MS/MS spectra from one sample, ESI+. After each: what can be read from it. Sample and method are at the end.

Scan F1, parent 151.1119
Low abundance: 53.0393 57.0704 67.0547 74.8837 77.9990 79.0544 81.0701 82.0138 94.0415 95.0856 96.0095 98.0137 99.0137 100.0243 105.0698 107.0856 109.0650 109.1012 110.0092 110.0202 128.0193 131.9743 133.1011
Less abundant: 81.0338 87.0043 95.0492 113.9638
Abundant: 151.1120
Ion formula probably C10H15O+. Observed at 10.0 min.

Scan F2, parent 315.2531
Less abundant: 55.0548 [C4H7+] 69.0703 [C5H9+] 83.0859 [C6H11+] 93.0699 [C7H9+] 107.0857 [C8H11+] 121.1014 [C9H13+] 131.0858 [C10H11+] 133.1015 [C10H13+] 135.1168 [C10H15+] 137.1322 [C10H17+] 147.1171 [C11H15+] 149.1332 [C11H17+] 161.1328 [C12H17+] 163.1481 [C12H19+] 173.1326 [C13H17+] 195.1386 243.2118 [C18H27+ (H8O4 lost)] 261.2205
Abundant: 67.0547 [C5H7+] 71.0860 [C5H11+] 81.0702 [C6H9+] 85.1016 [C6H13+] 95.0857 [C7H11+] 99.0806 [C6H11O+] 109.1013 [C8H13+] 113.0962 [C7H13O+] 123.1169 [C9H15+] 279.2325 [C18H31O2+ (2 H2O lost)]
C18H35O4+; most likely C18H34O4 as [M+H]+. No structure assigned. Likely class: Fatty Acyls. Observed at 10.2 min.

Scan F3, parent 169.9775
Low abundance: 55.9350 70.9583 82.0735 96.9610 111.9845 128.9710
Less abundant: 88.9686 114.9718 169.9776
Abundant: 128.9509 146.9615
Likely inorganic or metal-containing ion. Observed at 10.2 min.

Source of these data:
Mass spectrometer: Q Exactive
Sample: method: reverse phase C18, positive ESI, Q Exactive; extract: methanol-water 1:1; material: Tomato
Project: Burger ingredients common human diet
Repository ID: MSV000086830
